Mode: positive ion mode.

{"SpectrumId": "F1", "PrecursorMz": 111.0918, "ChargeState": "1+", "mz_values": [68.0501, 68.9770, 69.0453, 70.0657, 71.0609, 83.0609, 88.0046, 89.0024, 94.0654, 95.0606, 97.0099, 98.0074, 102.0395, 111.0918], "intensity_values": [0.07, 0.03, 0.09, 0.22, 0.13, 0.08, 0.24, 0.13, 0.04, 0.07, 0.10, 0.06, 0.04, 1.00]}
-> Ion formula C6H11N2+; adduct and structure open. Retention time: 478 s.
Annotated peaks: 68.0501 C4H6N+ (loss of C2H5N); 69.0453 C3H5N2+ (loss of C3H6); 70.0657 C4H8N+ (loss of C2H3N); 71.0609 C3H7N2+ (loss of C3H4); 83.0609 C4H7N2+ (loss of C2H4); 94.0654 C6H8N+ (loss of NH3); 95.0606 C5H7N2+ (loss of CH4); 111.0918 precursor

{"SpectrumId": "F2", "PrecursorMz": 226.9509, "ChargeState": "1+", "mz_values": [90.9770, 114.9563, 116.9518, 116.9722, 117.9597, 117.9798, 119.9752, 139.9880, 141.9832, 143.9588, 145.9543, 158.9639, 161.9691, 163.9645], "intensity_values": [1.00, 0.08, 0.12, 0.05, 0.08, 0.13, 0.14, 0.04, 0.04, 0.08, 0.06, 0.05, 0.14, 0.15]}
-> Likely inorganic or metal-containing ion. Retention time: 488 s.

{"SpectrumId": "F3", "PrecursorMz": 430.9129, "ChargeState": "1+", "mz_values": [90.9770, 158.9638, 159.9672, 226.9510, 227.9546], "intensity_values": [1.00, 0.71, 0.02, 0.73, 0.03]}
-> Reads as salt cluster ion (C6H6O12Na7+). Retention time: 493 s.

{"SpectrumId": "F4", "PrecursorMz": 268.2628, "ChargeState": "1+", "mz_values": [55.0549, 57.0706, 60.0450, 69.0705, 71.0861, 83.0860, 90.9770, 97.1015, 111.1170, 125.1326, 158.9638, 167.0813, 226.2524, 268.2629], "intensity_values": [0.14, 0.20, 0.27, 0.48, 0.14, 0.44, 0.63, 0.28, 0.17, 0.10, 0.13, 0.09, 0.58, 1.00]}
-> Best ion formula, uncertain: C17H34NO+. Retention time: 492 s.
Possible structures for C17H33NO [M+H]+ (probability): N-[(E)-pentadec-2-enyl]acetamide, CCCCCCCCCCCCC=CCNC(C)=O, p=28%; other, p=72%
Annotated peaks: 55.0549 C4H7+; 57.0706 C4H9+; 60.0450 C2H6NO+; 69.0705 C5H9+; 71.0861 C5H11+; 83.0860 C6H11+; 97.1015 C7H13+; 111.1170 C8H15+; 125.1326 C9H17+; 226.2524 C15H32N+ (loss of C2H2O); 268.2629 precursor

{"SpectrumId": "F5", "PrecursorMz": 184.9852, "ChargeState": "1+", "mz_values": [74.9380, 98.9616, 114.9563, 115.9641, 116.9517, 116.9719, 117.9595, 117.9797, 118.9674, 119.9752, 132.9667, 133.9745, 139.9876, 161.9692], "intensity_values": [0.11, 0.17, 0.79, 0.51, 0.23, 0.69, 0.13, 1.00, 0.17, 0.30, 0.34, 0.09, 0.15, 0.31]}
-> Likely inorganic or metal-containing ion. This scan alone may not settle the call. Retention time: 494 s.

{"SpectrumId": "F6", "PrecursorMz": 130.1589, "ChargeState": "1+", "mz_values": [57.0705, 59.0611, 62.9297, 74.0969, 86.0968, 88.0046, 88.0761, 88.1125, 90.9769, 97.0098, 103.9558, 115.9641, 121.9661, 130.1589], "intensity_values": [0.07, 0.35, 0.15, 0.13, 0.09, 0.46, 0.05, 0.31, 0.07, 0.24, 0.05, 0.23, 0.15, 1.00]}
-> Ion formula C8H20N+; adduct and structure open. Much of the strong signal is not assigned to this ion. Retention time: 493 s.

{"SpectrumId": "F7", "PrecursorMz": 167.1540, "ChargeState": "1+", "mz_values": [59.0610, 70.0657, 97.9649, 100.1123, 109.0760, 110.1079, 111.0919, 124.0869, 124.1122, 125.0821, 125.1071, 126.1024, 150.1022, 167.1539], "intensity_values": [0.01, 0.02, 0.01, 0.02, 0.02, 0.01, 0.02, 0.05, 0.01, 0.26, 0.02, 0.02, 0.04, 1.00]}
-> Best ion formula, uncertain: C10H19N2+. The call may need more than this one scan. Retention time: 484 s.

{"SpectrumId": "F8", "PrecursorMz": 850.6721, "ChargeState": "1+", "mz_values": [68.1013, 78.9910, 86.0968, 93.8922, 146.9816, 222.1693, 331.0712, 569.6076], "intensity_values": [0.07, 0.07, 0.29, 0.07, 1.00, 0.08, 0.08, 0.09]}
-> Best ion formula, uncertain: C48H93NNaO9+. Another ion of the same compound would help confirm this. Much of the strong signal is not assigned to this ion. Retention time: 492 s.

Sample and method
Species: Homo sapiens
Instrument: Q Exactive
Study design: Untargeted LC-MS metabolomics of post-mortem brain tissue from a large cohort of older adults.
Sample: material: brain tissue
Dataset: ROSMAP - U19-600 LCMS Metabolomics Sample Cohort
Tags: brain
